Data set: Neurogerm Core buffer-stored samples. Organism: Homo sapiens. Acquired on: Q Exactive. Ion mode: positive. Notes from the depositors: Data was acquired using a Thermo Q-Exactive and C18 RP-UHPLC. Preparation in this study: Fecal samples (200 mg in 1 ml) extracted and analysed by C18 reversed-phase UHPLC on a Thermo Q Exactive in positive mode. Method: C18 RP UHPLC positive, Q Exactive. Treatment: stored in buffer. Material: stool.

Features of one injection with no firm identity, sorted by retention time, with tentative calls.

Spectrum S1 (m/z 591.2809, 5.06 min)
m/z 98.0600 46 <C5H8NO+>, 118.0651 162 <C8H8N+>, 120.0809 131 <C8H10N+>, 133.1006 40 <C10H13+>, 136.0760 50 <C8H10NO+>, 146.0601 1000 <C9H8NO+>, 147.0633 41, 175.0870 96 <C10H11N2O+>, 180.1385 306 <C11H18NO+>, 182.0808 88 <C9H12NO3+>, 193.0972 47 <C10H13N2O2+>, 203.0814 675 <C11H11N2O2+>, 208.1335 175 <C12H18NO2+>, 219.0770 40 <C11H11N2O3+>, 236.1076 107 <C16H14NO+>, 239.1018 41 <C11H15N2O4+>, 265.0858 78 <C17H13O3+>, 282.1117 55 <C17H16NO3+>, 293.1277 51 <C18H17N2O2+>, 327.1331 68 <C18H19N2O4+>, 353.1856 52 <C21H25N2O3+>, 384.1544 45 <C20H22N3O5+>.
Call: Best ion formula, uncertain: C32H39N4O7+.

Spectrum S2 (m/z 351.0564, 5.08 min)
m/z 58.9955 35 <C2H3S+>, 80.0497 35 <C5H6N+>, 90.9766 64, 112.0216 63 <C5H6NS+>, 113.0297 140, 138.0370 114 <C7H8NS+>, 139.0454 116 <C7H9NS+•>, 140.0529 211 <C7H10NS+>, 158.0264 58 <C6H8NO2S+>, 166.0058 67 <C8H5ClNO+>, 184.0426 62 <C8H10NO2S+>, 185.0506 844, 230.0372 109 <C13H9ClNO+>, 232.0515 70 <C13H11ClNO+>, 247.0631 138 <C13H12ClN2O+>, 251.0038 102 <C11H8ClN2OS+>, 262.0085 89 <C13H9ClNOS+>, 263.0062 35, 305.0504 428 <C15H14ClN2OS+>, 309.0089 60 <C13H10ClN2O3S+>, 333.0457 63 <C16H14ClN2O2S+>, 351.0569 1000 <precursor>.
Call: Best ion formula, uncertain: C16H16ClN2O3S+.

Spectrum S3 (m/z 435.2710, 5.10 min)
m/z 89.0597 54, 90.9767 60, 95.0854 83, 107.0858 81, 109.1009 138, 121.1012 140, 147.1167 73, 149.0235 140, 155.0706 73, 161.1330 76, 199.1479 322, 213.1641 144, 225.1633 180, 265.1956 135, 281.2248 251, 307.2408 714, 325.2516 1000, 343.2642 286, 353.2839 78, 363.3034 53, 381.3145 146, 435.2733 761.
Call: Tentative formulas, best first: C23H40NaO6+, score 0.17. By mass alone: 161.1330 C12H17+, 155.0706 C8H11O3+, 147.1167 C11H15+, 121.1012 C9H13+, 109.1009 C8H13+, 107.0858 C8H11+, 95.0854 C7H11+, 89.0597 C4H9O2+.

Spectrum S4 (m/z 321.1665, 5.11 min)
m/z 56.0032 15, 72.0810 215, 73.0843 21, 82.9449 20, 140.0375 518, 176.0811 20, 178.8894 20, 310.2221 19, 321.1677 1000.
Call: By mass alone: 72.0810 C4H10N+.

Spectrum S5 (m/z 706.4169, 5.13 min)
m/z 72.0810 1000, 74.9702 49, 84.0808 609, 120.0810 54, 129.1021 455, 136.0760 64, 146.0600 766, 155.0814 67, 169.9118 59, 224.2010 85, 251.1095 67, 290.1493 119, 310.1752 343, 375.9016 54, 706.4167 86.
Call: By mass alone: 136.0760 C8H10NO+, 120.0810 C8H10N+, 84.0808 C5H10N+, 72.0810 C4H10N+. Often a marker: 84.0808 (lysine or pipecolate immonium); isomers are possible.

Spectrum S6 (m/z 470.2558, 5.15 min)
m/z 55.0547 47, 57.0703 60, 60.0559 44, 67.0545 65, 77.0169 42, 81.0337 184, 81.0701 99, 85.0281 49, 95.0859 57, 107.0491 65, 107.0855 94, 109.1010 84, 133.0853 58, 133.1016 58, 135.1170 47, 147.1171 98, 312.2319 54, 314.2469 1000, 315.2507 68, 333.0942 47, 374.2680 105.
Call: Tentative formulas, best first: C24H40NO6S+, score 0.30. By mass alone: 147.1171 C11H15+, 133.1016 C10H13+, 109.1010 C8H13+, 107.0855 C8H11+, 95.0859 C7H11+, 81.0701 C6H9+, 81.0337 C5H5O+, 67.0545 C5H7+, 57.0703 C4H9+.

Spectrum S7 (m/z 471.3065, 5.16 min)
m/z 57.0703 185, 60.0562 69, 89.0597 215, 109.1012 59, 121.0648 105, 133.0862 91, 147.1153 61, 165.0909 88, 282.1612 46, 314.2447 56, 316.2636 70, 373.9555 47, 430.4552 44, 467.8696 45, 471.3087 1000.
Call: Tentative formulas, best first: C24H43N2O7+, score 0.28. By mass alone: 133.0862 C6H13O3+, 109.1012 C8H13+, 89.0597 C4H9O2+, 57.0703 C4H9+. Often a marker: 133.0862 (polyethylene glycol unit), 89.0597 (polyethylene glycol unit); isomers are possible.

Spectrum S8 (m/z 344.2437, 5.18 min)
m/z 57.0703 232 <C4H9+>, 89.0597 823, 93.0698 122 <C7H9+>, 95.0492 47 <C6H7O+>, 95.0852 54 <C7H11+>, 121.0647 731 <C8H9O+>, 133.0858 413, 141.0547 89 <C7H9O3+>, 147.0805 132 <C10H11O+>, 162.0195 1000, 165.0913 445 <C10H13O2+>, 177.1120 105, 177.1274 184 <C12H17O+>, 209.1168 97, 221.1535 199, 240.2319 93 <C15H30NO+>, 253.1945 50, 271.1536 939 <C14H23O5+>, 271.2047 160, 272.1562 47, 299.2371 129, 327.2153 570 <C18H31O5+>.
Call: Ion formula C18H34NO5+; adduct and structure open.

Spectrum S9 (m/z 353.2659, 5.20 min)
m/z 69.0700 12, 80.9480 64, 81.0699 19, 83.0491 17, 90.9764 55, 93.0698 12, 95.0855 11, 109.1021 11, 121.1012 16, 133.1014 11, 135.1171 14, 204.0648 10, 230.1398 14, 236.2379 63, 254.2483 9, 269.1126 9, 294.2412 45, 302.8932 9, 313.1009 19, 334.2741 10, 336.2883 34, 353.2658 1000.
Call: By mass alone: 135.1171 C10H15+, 133.1014 C10H13+, 121.1012 C9H13+, 109.1021 C8H13+, 95.0855 C7H11+, 93.0698 C7H9+, 81.0699 C6H9+, 69.0700 C5H9+.

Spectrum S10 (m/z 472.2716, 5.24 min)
m/z 79.0544 54 <C6H7+>, 80.9480 147, 81.0337 130 <C5H5O+>, 81.0701 101 <C6H9+>, 93.0702 136 <C7H9+>, 95.0855 139 <C7H11+>, 105.0702 107 <C8H9+>, 107.0855 109 <C8H11+>, 119.0857 56 <C9H11+>, 121.1015 97 <C9H13+>, 133.1014 56 <C10H13+>, 152.1437 99 <C10H18N+>, 292.2623 374 <C19H34NO+>, 314.2484 60 <C21H32NO+>, 316.2630 1000 <C21H34NO+>, 334.2748 58 <C21H36NO2+>, 376.2308 511 <C22H34NO2S+>, 376.2844 302 <C23H38NO3+>, 394.2445 67, 394.2935 401 <C23H40NO4+>, 435.2490 227, 436.2519 147 <C24H38NO4S+>.
Call: Best ion formula, uncertain: C24H42NO6S+.

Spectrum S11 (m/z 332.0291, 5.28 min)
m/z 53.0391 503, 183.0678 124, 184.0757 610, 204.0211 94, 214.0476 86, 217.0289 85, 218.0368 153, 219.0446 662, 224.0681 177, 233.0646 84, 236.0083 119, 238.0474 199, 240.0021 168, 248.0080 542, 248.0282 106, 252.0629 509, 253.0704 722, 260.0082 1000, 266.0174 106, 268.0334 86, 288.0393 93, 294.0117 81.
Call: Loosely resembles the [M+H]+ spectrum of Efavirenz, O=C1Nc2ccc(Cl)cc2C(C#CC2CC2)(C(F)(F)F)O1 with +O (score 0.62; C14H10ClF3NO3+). Tentative formulas, best first: C12H15ClN3O2S2+, score 0.12. Precursor loses HPO3 to 252.0629. By mass alone: 53.0391 C4H5+.

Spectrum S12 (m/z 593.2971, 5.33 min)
m/z 57.0704 55 <C4H9+>, 89.0597 42, 118.0651 171 <C8H8N+>, 120.0809 159 <C8H10N+>, 136.0760 66 <C8H10NO+>, 146.0601 1000 <C9H8NO+>, 175.0867 105 <C10H11N2O+>, 182.0819 72 <C9H12NO3+>, 182.1541 302 <C11H20NO+>, 203.0816 697 <C11H11N2O2+>, 204.0844 45, 210.1489 249 <C12H20NO2+>, 219.0767 54 <C11H11N2O3+>, 223.0754 56 <C15H11O2+>, 236.1071 104 <C16H14NO+>, 265.0854 84 <C17H13O3+>, 282.1120 101 <C17H16NO3+>, 293.1282 43 <C18H17N2O2+>, 308.1251 59 <C14H18N3O5+>, 327.1347 59 <C18H19N2O4+>, 355.2016 81 <C21H27N2O3+>, 384.1563 45 <C20H22N3O5+>.
Call: Best ion formula, uncertain: C32H41N4O7+.

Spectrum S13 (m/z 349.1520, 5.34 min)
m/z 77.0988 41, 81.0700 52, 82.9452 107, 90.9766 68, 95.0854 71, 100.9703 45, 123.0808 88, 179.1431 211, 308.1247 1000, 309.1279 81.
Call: By mass alone: 123.0808 C8H11O+, 95.0854 C7H11+, 81.0700 C6H9+.

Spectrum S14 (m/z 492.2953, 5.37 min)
m/z 81.0337 714 <C5H5O+>, 90.9766 472, 123.0442 347 <C7H7O2+>, 157.1016 403 <C12H13+>, 171.1168 547 <C13H15+>, 187.1476 439 <C14H19+>, 197.1323 429 <C15H17+>, 199.1482 344 <C15H19+>, 213.1632 520 <C16H21+>, 223.1484 277 <C17H19+>, 225.1279 393 <C16H17O+>, 239.1433 479 <C17H19O+>, 243.1380 294 <C16H19O2+>, 257.1534 607 <C17H21O2+>, 287.2007 640 <C19H27O2+>, 288.9215 424, 295.2047 292 <C21H27O+>, 299.1639 354 <C19H23O3+>, 317.1740 1000 <C19H25O4+>, 337.2168 379, 357.2055 639 <C22H29O4+>, 369.2436 769 <C24H33O3+>.
Call: Best ion formula, uncertain: C27H42NO7+.

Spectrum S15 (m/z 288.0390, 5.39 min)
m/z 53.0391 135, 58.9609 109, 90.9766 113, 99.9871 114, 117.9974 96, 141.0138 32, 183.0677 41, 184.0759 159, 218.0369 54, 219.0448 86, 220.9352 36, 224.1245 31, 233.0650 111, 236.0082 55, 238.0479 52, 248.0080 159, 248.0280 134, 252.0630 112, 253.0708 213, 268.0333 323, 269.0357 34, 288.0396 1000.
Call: Tentative formulas, best first: C13H10ClF3NO+, score 0.30. Precursor loses HF to 268.0333, HCl to 252.0630. By mass alone: 53.0391 C4H5+.
